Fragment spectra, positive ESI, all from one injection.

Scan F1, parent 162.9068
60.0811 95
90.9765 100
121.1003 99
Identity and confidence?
Reads as inorganic or metal-containing ion. A better scan would help confirm this. RT = 9.3 min

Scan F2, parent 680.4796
57.0703 22 C4H9+ from *C(C)(C)C
187.7874 5
327.0797 13
383.0971 5
383.1407 45 C22H24O4P+
439.2045 63 C26H32O4P+
442.0189 5
495.2666 100 C30H40O4P+ (loss of C12H27N)
496.2683 19
551.3276 52 C34H48O4P+ (loss of C8H19N)
552.3268 15
607.3918 46 C38H56O4P+ (loss of C4H11N)
608.3964 7
663.4504 24 C42H64O4P+ (loss of NH3)
What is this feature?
[M+NH4]+ of C42H63O4P, probably Tris(2,4-di-tert-butylphenyl)phosphate, CC(C)(C)c1ccc(OP(=O)(Oc2ccc(C(C)(C)C)cc2C(C)(C)C)Oc2ccc(C(C)(C)C)cc2C(C)(C)C)c(C(C)(C)C)c1. Class: Organic phosphoric acids and derivatives. RT = 10.2 min.
Possible structures for C42H63O4P [M+NH4]+ (probability): Tris(2,4-di-tert-butylphenyl)phosphate, CC(C)(C)c1ccc(OP(=O)(Oc2ccc(C(C)(C)C)cc2C(C)(C)C)Oc2ccc(C(C)(C)C)cc2C(C)(C)C)c(C(C)(C)C)c1 (85%); something else (15%)

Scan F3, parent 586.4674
57.0704 47 C4H9+
59.0496 16 C3H7O+
71.0858 29 C5H11+
95.0854 45 C7H11+
109.1012 13 C8H13+
113.0961 11 C7H13O+
127.1118 11 C8H15O+
141.1276 54 C9H17O+
169.1224 36 C10H17O2+
369.2643 11 C21H37O5+
383.3164 100 C23H43O4+
384.3182 14
411.3474 11 C25H47O4+ (loss of C8H17NO3)
425.3267 16 C25H45O5+ (loss of C8H19NO2)
Identity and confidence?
Tentative composition C33H64NO7+. RT = 9.5 min

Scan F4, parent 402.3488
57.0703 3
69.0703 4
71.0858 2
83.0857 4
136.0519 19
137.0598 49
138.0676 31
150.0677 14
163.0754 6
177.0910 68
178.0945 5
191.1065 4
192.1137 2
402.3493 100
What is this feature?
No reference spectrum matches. Formula candidates: C23H49NO2P+ 0.08. By mass alone: 83.0857 C6H11+, 69.0703 C5H9+. RT = 9.5 min

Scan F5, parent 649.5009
57.0704 70 C4H9+
71.0859 23 C5H11+
83.0857 11 C6H11+
95.0856 37 C7H11+
109.1012 30 C8H13+
127.1117 44 C8H15O+
183.1740 23 C12H23O+
267.1929 31 C14H28NaO3+
299.2212 10 C17H31O4+
383.3165 46 C23H43O4+
405.2965 48 C23H42NaO4+
449.3220 22 C25H46NaO5+
505.3888 11 C29H54NaO5+ (loss of C8H16O2)
649.5012 100 C37H70NaO7+ precursor
Identity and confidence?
Tentative composition C37H70NaO7+. Another ion of the same compound would help confirm this. RT = 10.2 min

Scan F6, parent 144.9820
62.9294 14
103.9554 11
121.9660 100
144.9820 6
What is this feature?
Reads as inorganic or metal-containing ion. RT = 9.4 min

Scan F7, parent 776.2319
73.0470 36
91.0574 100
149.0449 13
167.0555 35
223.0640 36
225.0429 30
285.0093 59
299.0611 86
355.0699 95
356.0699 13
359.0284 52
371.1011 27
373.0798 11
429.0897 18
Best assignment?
Reads as siloxane background ion. RT = 9.4 min

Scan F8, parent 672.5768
57.0704 35 C4H9+
71.0857 25 C5H11+
81.0699 19 C6H9+
83.0858 21 C6H11+
85.1012 18 C6H13+
95.0855 49 C7H11+
109.1012 21 C8H13+
123.1166 12 C9H15+
183.1751 24 C12H23O+
257.2115 16 C15H29O3+
437.3630 66
438.3641 11
439.3778 100 C27H51O4+
440.3814 13
Which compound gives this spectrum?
Tentative composition C39H78NO7+. RT = 10.3 min

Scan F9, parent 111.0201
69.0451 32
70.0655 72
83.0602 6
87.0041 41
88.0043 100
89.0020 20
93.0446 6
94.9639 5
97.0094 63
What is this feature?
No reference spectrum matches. No formula scored well. RT = 9.3 min

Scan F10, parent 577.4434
57.0703 34 C4H9+
71.0858 17 C5H11+
81.0700 11 C6H9+
95.0855 18 C7H11+
109.1012 11 C8H13+
127.1116 18 C8H15O+
155.1429 11 C10H19O+
355.2845 15 C21H39O4+
377.2664 13 C21H38NaO4+
383.3155 16 C23H43O4+ (loss of C10H19NaO2)
405.2975 16 C23H42NaO4+ (loss of C10H20O2)
411.3469 17 C25H47O4+ (loss of C8H15NaO2)
433.3293 16 C25H46NaO4+ (loss of C8H16O2)
577.4439 100 C33H62NaO6+ precursor
What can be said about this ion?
Tentative composition C33H62NaO6+. RT = 10.1 min

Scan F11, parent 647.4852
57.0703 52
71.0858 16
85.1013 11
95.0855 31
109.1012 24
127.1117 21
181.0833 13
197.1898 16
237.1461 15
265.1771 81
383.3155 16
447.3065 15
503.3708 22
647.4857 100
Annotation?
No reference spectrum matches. Formula candidates: C37H68NaO7+ 0.17. By mass alone: 127.1117 C8H15O+, 109.1012 C8H13+, 95.0855 C7H11+, 85.1013 C6H13+, 71.0858 C5H11+, 57.0703 C4H9+. RT = 10.0 min

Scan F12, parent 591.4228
57.0703 25 C4H9+
71.0857 6 C5H11+
85.1010 5 C6H13+
95.0856 26 C7H11+
127.1120 7 C8H15O+
155.1432 5 C10H19O+
181.0836 17 C8H14NaO3+
209.1150 12 C10H18NaO3+
237.1460 27 C12H22NaO3+
355.2817 5 C19H40NaO4+
391.2457 9 C21H36NaO5+
419.2762 14 C23H40NaO5+ (loss of C10H20O2)
447.3073 5 C25H44NaO5+ (loss of C8H16O2)
591.4223 100 C33H60NaO7+ precursor
What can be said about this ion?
Tentative composition C33H60NaO7+. RT = 9.5 min

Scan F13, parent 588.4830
57.0704 69 C4H9+
69.0702 29 C5H9+
71.0858 47 C5H11+
95.0856 46 C7H11+
99.0805 25 C6H11O+
109.1014 25 C8H13+
127.1115 33 C8H15O+
135.1167 28 C10H15+
353.2681 100
355.2845 46 C21H39O4+
381.3000 30
383.3161 55 C23H43O4+
409.3300 58
437.3611 40
Annotation?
Composition C33H66NO7+; not identified further. Class: Glycerolipids. RT = 9.3 min

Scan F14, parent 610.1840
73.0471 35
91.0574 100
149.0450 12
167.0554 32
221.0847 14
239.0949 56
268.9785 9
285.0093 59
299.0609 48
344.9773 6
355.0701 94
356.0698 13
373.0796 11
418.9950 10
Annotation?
Reads as siloxane background ion. RT = 10.0 min

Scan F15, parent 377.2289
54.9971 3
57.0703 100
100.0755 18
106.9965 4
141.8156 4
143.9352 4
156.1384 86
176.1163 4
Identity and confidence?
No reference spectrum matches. Formula candidates: C17H33N2O7+ 0.12. By mass alone: 156.1384 C9H18NO+, 57.0703 C4H9+. RT = 9.4 min

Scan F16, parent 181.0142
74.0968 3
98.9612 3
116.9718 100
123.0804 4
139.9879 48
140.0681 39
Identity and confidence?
Reads as inorganic or metal-containing ion. RT = 9.2 min

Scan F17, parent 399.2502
55.0548 14 C4H7+
57.0703 78 C4H9+ from *CCCC
83.0857 28 C6H11+
89.0592 5 C4H9O2+
96.0692 6
98.9838 7 H4O4P+
101.0961 46 C6H13O+ from *CCOCCCC
143.0107 11 C2H8O5P+
199.0729 100 C6H16O5P+
208.1437 5
214.2243 5
299.1618 14 C12H28O6P+ from *OP(=O)(OCCOCCCC)OCCOCCCC
337.9599 6
What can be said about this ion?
[M+H]+ of C18H39O7P, probably Tri(butoxyethyl)phosphate, CCCCOCCOP(=O)(OCCOCCCC)OCCOCCCC. Class: Organic phosphoric acids and derivatives. RT = 9.2 min.
Possible structures for C18H39O7P [M+H]+ (probability): Tri(butoxyethyl)phosphate, CCCCOCCOP(=O)(OCCOCCCC)OCCOCCCC (79%); something else (21%)

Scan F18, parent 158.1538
57.0703 8 C4H9+ (loss of C5H11NO)
64.9777 1
73.0286 7
86.0602 2 C4H8NO+ (loss of C5H12)
87.0441 3
90.9765 26
102.0912 34 C5H12NO+ (loss of C4H8)
158.1539 100 C9H20NO+ precursor
Which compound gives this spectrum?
Tentative composition C9H20NO+. RT = 9.3 min

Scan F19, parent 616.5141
57.0704 7 C4H9+
71.0858 27 C5H11+
95.0856 13 C7H11+
99.0802 10 C6H11O+
173.1166 8 C9H17O3+
183.1740 12 C12H23O+
257.2102 8 C15H29O3+
300.7068 6
355.2845 100 C21H39O4+
356.2867 9
381.3012 19
383.3172 7 C23H43O4+
439.3775 7 C27H51O4+ (loss of C8H19NO3)
466.8886 6
Annotation?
Tentative composition C35H70NO7+. RT = 9.9 min

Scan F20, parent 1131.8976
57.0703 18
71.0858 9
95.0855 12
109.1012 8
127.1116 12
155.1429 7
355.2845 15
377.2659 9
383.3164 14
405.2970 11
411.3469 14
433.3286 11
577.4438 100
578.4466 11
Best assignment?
Composition C66H124NaO12+; not identified further. Another ion of the same compound would help confirm this. Some main peaks are unassigned, so the spectrum may be mixed. RT = 10.1 min

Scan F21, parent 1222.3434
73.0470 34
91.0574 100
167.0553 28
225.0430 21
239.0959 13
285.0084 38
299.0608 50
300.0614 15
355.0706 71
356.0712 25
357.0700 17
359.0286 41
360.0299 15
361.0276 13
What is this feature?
Reads as siloxane background ion. RT = 10.3 min

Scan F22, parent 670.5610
57.0703 40 C4H9+
67.0545 32 C5H7+
71.0857 27 C5H11+
81.0700 75 C6H9+
83.0856 9 C6H11+
85.1012 14 C6H13+
95.0855 38 C7H11+
109.1012 30 C8H13+
123.1168 100 C9H15+
183.1743 15 C12H23O+
425.3255 75 C25H45O5+
439.3786 12 C27H51O4+
453.3566 30 C27H49O5+
467.4102 60 C29H55O4+
What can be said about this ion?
Tentative composition C39H76NO7+. RT = 10.3 min

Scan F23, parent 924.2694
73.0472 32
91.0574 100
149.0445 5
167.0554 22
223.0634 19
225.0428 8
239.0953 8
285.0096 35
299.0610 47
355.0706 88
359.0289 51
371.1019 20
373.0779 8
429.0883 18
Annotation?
Reads as siloxane background ion. RT = 10.0 min

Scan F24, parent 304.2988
57.0703 2 C4H9+
58.0655 1
71.0857 1 C5H11+
80.0496 20 C5H6N+
85.1011 1 C6H13+
91.0541 2 C7H7+
113.0595 1
212.2368 2 C14H30N+ (loss of C7H8)
304.2991 100 C21H38N+ precursor
What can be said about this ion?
[M]+ of C21H38N; a weak lead is Benzododecinium, CCCCCCCCCCCC[N+](C)(C)Cc1ccccc1 or something close to it. RT = 9.3 min.
Possible structures for C21H38N [M]+ (probability): Benzododecinium, CCCCCCCCCCCC[N+](C)(C)Cc1ccccc1 (35%); Cetylpyridinium, CCCCCCCCCCCCCCCC[n+]1ccccc1 (6%); something else (59%)

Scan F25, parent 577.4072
57.0703 33 C4H9+
67.0545 16 C5H7+
71.0858 8 C5H11+
85.1012 6 C6H13+
95.0855 15 C7H11+
109.1011 27 C8H13+
127.1117 15 C8H15O+
195.0987 36 C9H16NaO3+
355.2445 5 C18H36NaO5+
377.2292 16 C20H34NaO5+
383.3144 19
405.2986 4
433.2937 29 C24H42NaO5+ (loss of C8H16O2)
577.4057 100 C32H58NaO7+ precursor
Identity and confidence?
Tentative composition C32H58NaO7+. RT = 9.3 min

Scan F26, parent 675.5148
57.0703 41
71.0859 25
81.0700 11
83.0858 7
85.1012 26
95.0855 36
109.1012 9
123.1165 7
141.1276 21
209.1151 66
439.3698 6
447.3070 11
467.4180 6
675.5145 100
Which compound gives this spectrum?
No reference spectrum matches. No formula scored well. By mass alone: 141.1276 C9H17O+, 123.1165 C9H15+, 109.1012 C8H13+, 95.0855 C7H11+, 85.1012 C6H13+, 83.0858 C6H11+, 81.0700 C6H9+, 71.0859 C5H11+, 57.0703 C4H9+. RT = 10.4 min

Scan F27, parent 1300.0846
57.0703 16 C4H9+
71.0858 11 C5H11+
73.0470 7
81.0700 8 C6H9+
83.0856 7 C6H11+
85.1013 12 C6H13+
91.0573 20
95.0855 21 C7H11+
109.1012 13 C8H13+
183.1741 11 C12H23O+
439.3780 23 C27H51O4+
461.3605 22
661.5378 100
662.5411 10
What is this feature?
Composition C78H148NaO12+; not identified further. Class: Glycerolipids. Another ion of the same compound would help confirm this. RT = 9.5 min

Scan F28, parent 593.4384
57.0704 9 C4H9+
67.0546 5 C5H7+
71.0860 6 C5H11+
109.1012 6 C8H13+
211.1303 5 C10H20NaO3+
239.1623 18 C12H24NaO3+
309.3253 7
310.3112 35
393.2617 9 C21H38NaO5+
421.2886 6
424.6555 6
449.3246 8 C25H46NaO5+ (loss of C8H16O2)
551.9543 5
593.4390 100 C33H62NaO7+ precursor
Which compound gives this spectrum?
Composition C33H62NaO7+; not identified further. Class: Glycerolipids. A better scan would help confirm this. RT = 9.3 min

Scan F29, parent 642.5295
57.0704 40 C4H9+
67.0546 27 C5H7+
71.0859 43 C5H11+
81.0700 48 C6H9+
83.0859 25 C6H11+
85.1011 13 C6H13+
95.0854 81 C7H11+
109.1015 38 C8H13+
123.1168 44 C9H15+
187.1335 14 C10H19O3+
411.3448 12 C25H47O4+
425.3268 100 C25H45O5+
439.3779 32 C27H51O4+
453.3580 11 C27H49O5+ (loss of C10H23NO2)
What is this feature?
Tentative composition C37H72NO7+. RT = 9.9 min

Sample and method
Organism listed for the study: Homo sapiens
Acquired on: Q Exactive
Preparation in this study: Thermo Q Exactive, C18 reversed-phase UHPLC, positive polarity data-dependent LC-MS/MS.
Method: C18 RP-UHPLC, positive mode, Q Exactive
Material: baby formula
Product: Abbot Pro Advance
Title: FOOD Project - Baby Formula
